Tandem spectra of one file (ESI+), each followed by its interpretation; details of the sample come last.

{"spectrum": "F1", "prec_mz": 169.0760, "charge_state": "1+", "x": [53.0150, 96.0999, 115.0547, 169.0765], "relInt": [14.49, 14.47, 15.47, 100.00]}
Ion C11H9N2+, likely [M+H]+ of C11H8N2; structure open. Observed at 1.3 min. Collision energy 35.

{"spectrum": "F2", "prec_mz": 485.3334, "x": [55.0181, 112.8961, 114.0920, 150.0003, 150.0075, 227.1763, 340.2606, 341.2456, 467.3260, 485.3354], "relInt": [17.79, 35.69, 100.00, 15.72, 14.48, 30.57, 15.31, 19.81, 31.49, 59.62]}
Precursor loses H2O to 467.3260. No formula scored well. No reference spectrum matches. Observed at 4.8 min. Collision energy 35.

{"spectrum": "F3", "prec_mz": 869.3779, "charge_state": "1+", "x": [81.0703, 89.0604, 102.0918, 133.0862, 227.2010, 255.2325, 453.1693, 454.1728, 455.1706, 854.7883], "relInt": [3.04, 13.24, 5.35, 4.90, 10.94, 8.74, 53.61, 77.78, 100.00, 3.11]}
No formula scored well. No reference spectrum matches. Observed at 1.2 min. Collision energy 35.

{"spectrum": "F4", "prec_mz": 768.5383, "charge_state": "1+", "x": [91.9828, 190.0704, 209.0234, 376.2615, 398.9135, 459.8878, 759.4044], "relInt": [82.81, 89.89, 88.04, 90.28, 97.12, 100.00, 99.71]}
Ion formula probably C42H70N7O6+. Another ion of the same compound would help confirm this. Much of the strong signal is not assigned to this ion. Observed at 3.8 min. Collision energy 35.

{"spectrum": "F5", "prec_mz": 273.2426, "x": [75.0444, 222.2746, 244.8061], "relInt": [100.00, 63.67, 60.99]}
Ion formula C16H33O3+; adduct and structure open. Observed at 10.5 min. Collision energy 35.

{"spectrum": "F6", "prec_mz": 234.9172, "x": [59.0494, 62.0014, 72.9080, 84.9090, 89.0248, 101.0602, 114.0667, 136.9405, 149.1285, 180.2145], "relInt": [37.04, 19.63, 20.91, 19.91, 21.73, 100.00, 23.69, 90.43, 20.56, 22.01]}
Precursor loses H3PO4 to 136.9405. No formula scored well. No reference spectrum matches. The spectrum may be mixed. Observed at 6.0 min. Collision energy 35.

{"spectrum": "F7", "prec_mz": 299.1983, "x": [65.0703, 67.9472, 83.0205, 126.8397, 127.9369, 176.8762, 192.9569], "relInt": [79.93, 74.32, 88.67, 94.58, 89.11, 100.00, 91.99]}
Ion formula C15H32KO3+; adduct and structure open. Another ion of the same compound would help confirm this. Much of the strong signal is not assigned to this ion. Observed at 17.0 min. Collision energy 35.

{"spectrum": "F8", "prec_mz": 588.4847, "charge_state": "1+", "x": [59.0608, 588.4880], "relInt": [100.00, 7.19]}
Ion formula probably C34H62N5O3+. Another ion of the same compound would help confirm this. Confidence 0.77. Observed at 1.0 min. Collision energy 35.
Peak assignments: 59.0608: C2H7N2+ | 588.4880: C34H62N5O3+ (precursor)

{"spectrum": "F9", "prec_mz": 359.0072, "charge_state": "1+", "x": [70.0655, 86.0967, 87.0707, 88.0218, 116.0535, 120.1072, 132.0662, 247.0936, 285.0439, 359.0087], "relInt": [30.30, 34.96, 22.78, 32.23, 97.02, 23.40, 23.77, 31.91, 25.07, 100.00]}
No formula scored well. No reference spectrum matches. Observed at 6.0 min. Collision energy 35.

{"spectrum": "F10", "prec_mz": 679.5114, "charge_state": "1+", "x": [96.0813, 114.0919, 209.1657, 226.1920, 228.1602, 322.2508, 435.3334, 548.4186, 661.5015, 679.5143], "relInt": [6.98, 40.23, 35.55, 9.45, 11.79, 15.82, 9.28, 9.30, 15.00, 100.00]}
Ion formula probably C36H67N6O6+. Confidence 0.71. Observed at 1.5 min. Collision energy 35.
Peak assignments: 96.0813: C6H10N+ | 114.0919: C6H12NO+ | 209.1657: C12H21N2O+ | 226.1920: C12H24N3O+ | 228.1602: C12H22NO3+ | 322.2508: C18H32N3O2+ | 435.3334: C24H43N4O3+ | 548.4186: C30H54N5O4+ | 661.5015: C36H65N6O5+ (H2O lost) | 679.5143: C36H67N6O6+ (precursor)

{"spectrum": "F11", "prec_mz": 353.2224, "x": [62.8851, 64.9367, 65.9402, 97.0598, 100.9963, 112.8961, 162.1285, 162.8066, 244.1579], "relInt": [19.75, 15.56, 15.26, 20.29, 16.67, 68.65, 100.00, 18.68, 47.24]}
Ion formula probably C22H29N2O2+. Much of the strong signal is not assigned to this ion. Observed at 4.6 min. Collision energy 35.

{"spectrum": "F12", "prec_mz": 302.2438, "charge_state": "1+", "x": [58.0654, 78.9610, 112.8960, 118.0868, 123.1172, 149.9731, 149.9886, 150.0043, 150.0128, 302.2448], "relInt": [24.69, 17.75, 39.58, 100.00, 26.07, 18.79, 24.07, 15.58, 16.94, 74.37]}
No formula scored well. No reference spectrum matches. Observed at 6.0 min. Collision energy 35.

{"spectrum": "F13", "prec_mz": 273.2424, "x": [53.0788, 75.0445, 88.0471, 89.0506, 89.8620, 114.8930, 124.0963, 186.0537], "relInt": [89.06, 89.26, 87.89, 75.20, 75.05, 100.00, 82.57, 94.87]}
Ion formula probably C16H33O3+. Much of the strong signal is not assigned to this ion. Observed at 12.2 min. Collision energy 35.

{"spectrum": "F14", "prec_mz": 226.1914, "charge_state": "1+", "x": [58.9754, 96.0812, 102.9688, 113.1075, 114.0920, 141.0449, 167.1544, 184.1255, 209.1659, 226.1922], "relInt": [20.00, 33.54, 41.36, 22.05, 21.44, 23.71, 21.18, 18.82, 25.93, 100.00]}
Ion C12H24N3O+, likely [M+H]+ of C12H23N3O; structure open. This scan alone may not settle the call. Confidence 0.71. Observed at 5.3 min. Collision energy 35.
Peak assignments: 96.0812: C6H10N+ | 113.1075: C6H13N2+ | 114.0920: C6H12NO+ | 167.1544: C10H19N2+ (C2H5NO lost) | 209.1659: C12H21N2O+ (NH3 lost) | 226.1922: C12H24N3O+ (precursor)

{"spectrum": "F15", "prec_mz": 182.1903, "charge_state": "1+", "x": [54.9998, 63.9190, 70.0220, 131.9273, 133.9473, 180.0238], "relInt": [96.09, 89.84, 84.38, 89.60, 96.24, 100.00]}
Ion formula probably C12H24N+. Much of the strong signal is not assigned to this ion. Observed at 3.3 min. Collision energy 35.

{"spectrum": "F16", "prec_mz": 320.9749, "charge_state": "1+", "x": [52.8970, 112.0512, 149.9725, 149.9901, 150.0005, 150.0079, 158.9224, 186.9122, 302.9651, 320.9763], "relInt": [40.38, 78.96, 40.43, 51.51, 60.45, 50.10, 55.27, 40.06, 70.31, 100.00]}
Ion formula C6H12KNaO9P+; adduct and structure open. Another ion of the same compound would help confirm this. Observed at 6.4 min. Collision energy 35.

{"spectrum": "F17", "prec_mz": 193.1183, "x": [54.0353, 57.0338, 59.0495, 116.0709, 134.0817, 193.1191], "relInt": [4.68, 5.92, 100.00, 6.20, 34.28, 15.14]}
Ion formula probably C7H17N2O4+. Confidence 0.53. Observed at 6.1 min. Collision energy 35.
Peak assignments: 57.0338: C3H5O+ | 59.0495: C3H7O+ | 116.0709: C5H10NO2+ (C2H7NO2 lost) | 134.0817: C5H12NO3+ (C2H5NO lost) | 193.1191: C7H17N2O4+ (precursor)

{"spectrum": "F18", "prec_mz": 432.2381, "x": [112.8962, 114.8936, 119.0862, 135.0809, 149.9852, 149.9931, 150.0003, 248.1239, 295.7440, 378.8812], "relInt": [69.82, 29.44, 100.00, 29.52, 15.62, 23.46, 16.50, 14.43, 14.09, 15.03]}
Ion formula probably C24H34NO6+. Another ion of the same compound would help confirm this. Much of the strong signal is not assigned to this ion. Observed at 5.4 min. Collision energy 35.

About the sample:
Species: Vibrio cholerae
Acquired on: Thermo Fusion Orbitrap
Study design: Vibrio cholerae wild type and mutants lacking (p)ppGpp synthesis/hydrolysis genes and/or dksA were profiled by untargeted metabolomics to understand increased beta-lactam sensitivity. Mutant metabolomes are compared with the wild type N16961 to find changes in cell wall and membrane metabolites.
Method: hilic pos
Material: bacterial cells
Strain: N16961 background
Run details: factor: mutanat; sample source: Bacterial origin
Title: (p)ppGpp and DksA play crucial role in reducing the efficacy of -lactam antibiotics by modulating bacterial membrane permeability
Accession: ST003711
